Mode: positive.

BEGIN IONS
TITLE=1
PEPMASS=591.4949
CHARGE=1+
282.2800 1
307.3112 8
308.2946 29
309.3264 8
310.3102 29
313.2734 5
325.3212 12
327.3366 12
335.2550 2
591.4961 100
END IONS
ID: Ion formula probably C35H68NaO5+. Eluted at 61.1 min.

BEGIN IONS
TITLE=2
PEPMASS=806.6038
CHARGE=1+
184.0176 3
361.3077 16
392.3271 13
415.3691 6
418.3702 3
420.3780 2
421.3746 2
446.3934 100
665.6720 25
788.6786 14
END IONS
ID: The ion is C47H85NO7P+. A better scan would help confirm this. Eluted at 61.1 min.

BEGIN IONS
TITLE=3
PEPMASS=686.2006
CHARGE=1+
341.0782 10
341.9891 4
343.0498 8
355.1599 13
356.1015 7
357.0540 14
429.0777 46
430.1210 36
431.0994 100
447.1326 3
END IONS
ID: Likely siloxane background ion. A better scan would help confirm this. Estimated probability 0.93. Eluted at 61.2 min.

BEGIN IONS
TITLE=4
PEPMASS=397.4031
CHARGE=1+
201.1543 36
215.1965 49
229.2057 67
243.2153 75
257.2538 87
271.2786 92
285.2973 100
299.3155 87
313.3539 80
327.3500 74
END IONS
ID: Ion formula probably C26H53O2+. A better scan would help confirm this. Some main peaks are unassigned, so the spectrum may be mixed. Eluted at 61.2 min.

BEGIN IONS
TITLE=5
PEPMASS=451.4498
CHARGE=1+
95.0853 11 C7H11+
97.1010 9 C7H13+
109.1011 9 C8H13+
111.1168 6 C8H15+
123.1169 6 C9H15+
137.1326 4 C10H17+
139.1118 3 C9H15O+
153.1275 3 C10H17O+
397.4043 56 C26H53O2+ loss of C4H6
451.4516 100 C30H59O2+ (precursor)
END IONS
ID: Ion formula probably C30H59O2+. This ion alone may not settle the call. Estimated probability 0.59. Eluted at 61.2 min.

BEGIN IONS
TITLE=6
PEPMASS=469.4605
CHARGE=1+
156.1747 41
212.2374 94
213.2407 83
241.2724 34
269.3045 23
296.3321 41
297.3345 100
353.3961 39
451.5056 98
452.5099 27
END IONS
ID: Ion formula probably C30H61O3+. A better scan would help confirm this. Eluted at 61.3 min.

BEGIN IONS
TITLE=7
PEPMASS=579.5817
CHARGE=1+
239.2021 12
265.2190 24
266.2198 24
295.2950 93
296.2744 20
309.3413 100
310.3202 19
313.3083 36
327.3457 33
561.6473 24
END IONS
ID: The ion is C37H75N2O2+. A better scan would help confirm this. Eluted at 61.4 min.

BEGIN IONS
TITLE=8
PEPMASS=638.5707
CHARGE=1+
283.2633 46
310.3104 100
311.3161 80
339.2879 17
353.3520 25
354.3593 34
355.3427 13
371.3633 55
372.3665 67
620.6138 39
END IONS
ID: Ion formula probably C39H76NO5+. Eluted at 61.5 min.

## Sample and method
Species: Homo sapiens
Instrument: LTQ Orbitrap Velos
Study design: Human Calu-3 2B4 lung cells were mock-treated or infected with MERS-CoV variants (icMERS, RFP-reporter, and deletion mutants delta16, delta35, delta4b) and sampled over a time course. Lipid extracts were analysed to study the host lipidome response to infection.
Time: 18 hours
Material: Calu-3 2B4 cells
Method: lipidomics, positive mode
Treatment: MERS-CoV expressing RFP infection
Study: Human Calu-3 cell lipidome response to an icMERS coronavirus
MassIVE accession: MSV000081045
